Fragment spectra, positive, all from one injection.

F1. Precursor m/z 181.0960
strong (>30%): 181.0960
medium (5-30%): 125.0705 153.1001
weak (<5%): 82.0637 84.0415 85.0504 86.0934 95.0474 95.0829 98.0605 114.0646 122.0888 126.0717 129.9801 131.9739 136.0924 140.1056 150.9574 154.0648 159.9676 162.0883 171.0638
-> Composition C9H13N2O2+; not identified further. This scan alone may not settle the call. It comes off at 130 s.
Peaks: m/z 181.0960 C9H13N2O2+ (precursor); m/z 125.0705 C6H9N2O+ (C3H4O lost); m/z 98.0605 C5H8NO+ (C4H5NO lost); m/z 82.0637 C5H8N+ (C4H5NO2 lost)

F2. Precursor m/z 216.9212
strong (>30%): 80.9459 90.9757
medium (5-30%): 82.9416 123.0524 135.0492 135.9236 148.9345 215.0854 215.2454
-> Reads as salt cluster ion (C2O2ClF3Na3+). It comes off at 597 s.

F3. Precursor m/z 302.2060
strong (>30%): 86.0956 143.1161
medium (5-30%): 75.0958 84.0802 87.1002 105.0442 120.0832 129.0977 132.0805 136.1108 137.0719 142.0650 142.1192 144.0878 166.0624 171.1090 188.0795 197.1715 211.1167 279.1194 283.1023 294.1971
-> Composition C14H28N3O4+; not identified further. This scan alone may not settle the call. Some main peaks are unassigned, so the spectrum may be mixed. It comes off at 147 s.

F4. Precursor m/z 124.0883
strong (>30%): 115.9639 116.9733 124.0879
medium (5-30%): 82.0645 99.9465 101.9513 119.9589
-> Reads as inorganic or metal-containing ion. It comes off at 602 s.

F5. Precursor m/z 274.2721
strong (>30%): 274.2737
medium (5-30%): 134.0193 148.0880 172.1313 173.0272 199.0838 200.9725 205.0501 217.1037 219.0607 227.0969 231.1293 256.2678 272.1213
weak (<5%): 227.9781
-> Ion formula probably C16H36NO2+. This scan alone may not settle the call. It comes off at 591 s.

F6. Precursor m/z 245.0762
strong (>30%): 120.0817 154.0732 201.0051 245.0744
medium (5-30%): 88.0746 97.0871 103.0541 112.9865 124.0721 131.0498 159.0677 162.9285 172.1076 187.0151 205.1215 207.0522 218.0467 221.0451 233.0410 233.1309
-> Low-mass fragments fit 120.0817 C8H10N+, 103.0541 C8H7+, 88.0746 C4H10NO+. Commonly read as 120.0817 (phenylalanine immonium), though other structures fit. No formula scored well. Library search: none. It comes off at 211 s.

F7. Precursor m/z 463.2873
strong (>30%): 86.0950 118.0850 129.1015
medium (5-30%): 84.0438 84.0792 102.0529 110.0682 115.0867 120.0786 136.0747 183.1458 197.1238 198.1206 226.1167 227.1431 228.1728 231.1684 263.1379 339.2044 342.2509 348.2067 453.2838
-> Low-mass fragments fit 118.0850 C5H12NO2+, 115.0867 C5H11N2O+, 86.0950 C5H12N+, 84.0438 C4H6NO+. Commonly read as 86.0950 (leucine or isoleucine immonium), though other structures fit. No formula scored well. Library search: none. It comes off at 155 s.

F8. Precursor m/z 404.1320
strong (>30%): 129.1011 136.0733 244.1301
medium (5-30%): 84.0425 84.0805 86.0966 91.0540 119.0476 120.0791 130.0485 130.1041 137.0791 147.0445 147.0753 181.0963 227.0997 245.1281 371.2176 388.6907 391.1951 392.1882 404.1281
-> Ion C14H23N5O7P+, likely [M+H]+ of C14H22N5O7P; structure open. This scan alone may not settle the call. It comes off at 134 s.
Peaks: m/z 404.1281 C14H23N5O7P+ (precursor); m/z 181.0963 C9H13N2O2+; m/z 147.0753 C5H11N2O3+; m/z 147.0445 C9H7O2+; m/z 129.1011 C6H13N2O+; m/z 91.0540 C7H7+; m/z 86.0966 C5H12N+; m/z 84.0805 C5H10N+

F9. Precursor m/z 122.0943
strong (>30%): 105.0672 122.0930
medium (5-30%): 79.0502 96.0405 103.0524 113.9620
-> Losses from the precursor: NH3 to 105.0672. Tentative formulas, best first: C6H13NNa+ (48% of fragment height). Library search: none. It comes off at 407 s.

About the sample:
Species named by the depositors: Homo sapiens
Acquired on: maXis
Strain: Propionibacterium acnes HL046PA2
Medium: reinforced clostridial medium
Material: culture supernatant
Extract: SPE, 100% methanol elution
Method: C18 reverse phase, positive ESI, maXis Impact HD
Setting: anaerobic
Data set: HMP cultures full set
Accession: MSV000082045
